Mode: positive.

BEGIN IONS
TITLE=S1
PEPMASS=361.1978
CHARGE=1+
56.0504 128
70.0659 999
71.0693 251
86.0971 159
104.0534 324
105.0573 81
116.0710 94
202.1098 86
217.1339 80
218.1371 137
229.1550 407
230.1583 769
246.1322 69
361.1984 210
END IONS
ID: Ion formula probably C16H30N3O4S+. The selected precursor is its M+1 isotope peak. Retention time: 3.2 min.

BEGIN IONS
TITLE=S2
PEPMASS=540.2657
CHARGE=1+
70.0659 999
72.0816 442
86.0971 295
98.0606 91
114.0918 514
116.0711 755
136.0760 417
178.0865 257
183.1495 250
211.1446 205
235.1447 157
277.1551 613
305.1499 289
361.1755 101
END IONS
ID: By mass alone: 136.0760 C8H10NO+, 116.0711 C5H10NO2+, 114.0918 C6H12NO+, 98.0606 C5H8NO+, 86.0971 C5H12N+, 72.0816 C4H10N+, 70.0659 C4H8N+. Retention time: 4.4 min.

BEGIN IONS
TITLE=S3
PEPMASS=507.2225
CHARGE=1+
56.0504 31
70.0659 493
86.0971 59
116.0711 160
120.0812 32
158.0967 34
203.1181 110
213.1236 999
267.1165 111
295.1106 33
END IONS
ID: Ion formula probably C25H32N4NaO6+. Another ion of the same compound would help confirm this. Retention time: 4.5 min.
Fragment ions: 267.1165 C21H15+ | 213.1236 C10H17N2O3+ | 203.1181 C12H15N2O+ | 116.0711 C5H10NO2+ | 86.0971 C5H12N+ | 70.0659 C4H8N+

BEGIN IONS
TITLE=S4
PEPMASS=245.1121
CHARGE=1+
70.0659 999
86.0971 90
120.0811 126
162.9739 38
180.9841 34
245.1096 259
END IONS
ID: Tentatively Prolylglutamic acid, O=C(O)CCC(NC(=O)C1CCCN1)C(=O)O or a related isomer (C10H16N2O5, [M+H]+). Class: Carboxylic acids and derivatives. Retention time: 5.9 min.
Fragment ions: 120.0811 C8H10N+ | 86.0971 C5H12N+ | 70.0659 C4H8N+
Candidates for C10H16N2O5 [M+H]+, with the chance of each: Prolylglutamic acid, O=C(O)CCC(NC(=O)C1CCCN1)C(=O)O, p=51% | something else, p=49%

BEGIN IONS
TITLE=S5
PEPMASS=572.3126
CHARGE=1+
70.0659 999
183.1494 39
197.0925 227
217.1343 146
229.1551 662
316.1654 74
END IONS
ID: Ranked ion formulas (unconfirmed): C34H42N3O5+ 0.27. By mass alone: 70.0659 C4H8N+. Retention time: 6.9 min.

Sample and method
Organism: Bacteroides vulgatus
Mass spectrometer: Q Exactive
Study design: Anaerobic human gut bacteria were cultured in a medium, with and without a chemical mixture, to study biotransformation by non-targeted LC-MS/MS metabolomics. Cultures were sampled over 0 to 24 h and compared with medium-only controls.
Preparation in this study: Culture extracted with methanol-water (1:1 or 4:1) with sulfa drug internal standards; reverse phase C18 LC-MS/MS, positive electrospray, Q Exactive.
Sample metadata: time: 18 h; treatment: no chemical mixture (control); strain: ATCC 8482; method: C18 reverse phase, positive ESI, Q Exactive; extract: methanol-water 1:1
Dataset: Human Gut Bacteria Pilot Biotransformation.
